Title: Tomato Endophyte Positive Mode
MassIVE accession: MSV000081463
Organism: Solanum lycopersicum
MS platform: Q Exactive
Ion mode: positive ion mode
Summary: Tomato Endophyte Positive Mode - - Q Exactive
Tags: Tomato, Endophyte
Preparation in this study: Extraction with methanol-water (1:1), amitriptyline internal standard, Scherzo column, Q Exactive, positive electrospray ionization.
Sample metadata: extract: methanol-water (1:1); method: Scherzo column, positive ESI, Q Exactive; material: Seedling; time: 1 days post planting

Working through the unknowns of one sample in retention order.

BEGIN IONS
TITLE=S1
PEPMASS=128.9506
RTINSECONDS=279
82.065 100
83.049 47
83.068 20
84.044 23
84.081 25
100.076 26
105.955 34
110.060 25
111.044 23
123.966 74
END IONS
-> Not annotated.

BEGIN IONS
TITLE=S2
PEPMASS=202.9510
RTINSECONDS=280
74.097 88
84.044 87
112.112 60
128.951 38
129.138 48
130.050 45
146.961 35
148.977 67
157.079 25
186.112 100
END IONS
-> Reads as iron adduct ion (FeC4H5NO5+). A better scan would help confirm this.

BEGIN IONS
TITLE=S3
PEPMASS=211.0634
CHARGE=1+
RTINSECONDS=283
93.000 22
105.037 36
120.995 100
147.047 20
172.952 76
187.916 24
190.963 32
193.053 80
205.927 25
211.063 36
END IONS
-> C7H15O5S+; most likely C7H14O5S as [M+H]+. No structure assigned.
Annotated peaks: 211.063 C7H15O5S+ (precursor); 193.053 C7H13O4S+ loss of H2O; 147.047 C6H11O2S+ loss of CH2O2 + H2O; 120.995 C3H5O3S+ loss of C4H10O2; 105.037 C4H9OS+ loss of C3H6O4; 93.000 C2H5O2S+ loss of C5H10O3

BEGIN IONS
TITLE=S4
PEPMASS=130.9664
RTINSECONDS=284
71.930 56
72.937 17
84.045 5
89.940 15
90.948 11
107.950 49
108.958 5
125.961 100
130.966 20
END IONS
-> Reads as inorganic or metal-containing ion.

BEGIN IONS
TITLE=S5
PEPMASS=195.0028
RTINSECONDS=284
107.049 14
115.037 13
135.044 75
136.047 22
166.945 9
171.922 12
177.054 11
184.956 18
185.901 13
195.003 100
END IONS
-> Reads as calcium adduct ion (CaC7H9NOS+).

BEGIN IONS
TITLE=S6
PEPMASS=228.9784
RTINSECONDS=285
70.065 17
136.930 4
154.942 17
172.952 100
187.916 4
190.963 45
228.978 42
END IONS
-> Reads as inorganic or metal-containing ion.

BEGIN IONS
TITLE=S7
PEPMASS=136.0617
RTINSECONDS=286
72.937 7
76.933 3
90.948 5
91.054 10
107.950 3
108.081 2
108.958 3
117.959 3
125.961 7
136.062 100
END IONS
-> Ion formula probably C5H6N5+.

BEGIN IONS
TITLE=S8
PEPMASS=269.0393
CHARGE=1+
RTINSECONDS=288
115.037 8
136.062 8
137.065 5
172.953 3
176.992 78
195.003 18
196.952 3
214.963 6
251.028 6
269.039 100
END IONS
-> [M+Na]+ of C6H15O8P; best candidate, uncertain: glycero-3-phospho-(1'-glycerol), O=P(O)(OCC(O)CO)OCC(O)CO.
Annotated peaks: 269.039 C6H15NaO8P+ (precursor); 251.028 C6H13NaO7P+ loss of H2O; 195.003 C3H9NaO6P+ loss of C3H6O2; 176.992 C3H7NaO5P+ loss of C3H8O3; 115.037 C3H8NaO3+ loss of C3H7O5P
Chance of each structure for C6H15O8P [M+Na]+: glycero-3-phospho-(1'-glycerol), O=P(O)(OCC(O)CO)OCC(O)CO (50%); bis(1,3-dihydroxypropan-2-yl) hydrogen phosphate, O=P(O)(OC(CO)CO)OC(CO)CO (7%); O=P(O)(OCC(O)CO)OC(CO)CO (4%); none of these (39%)
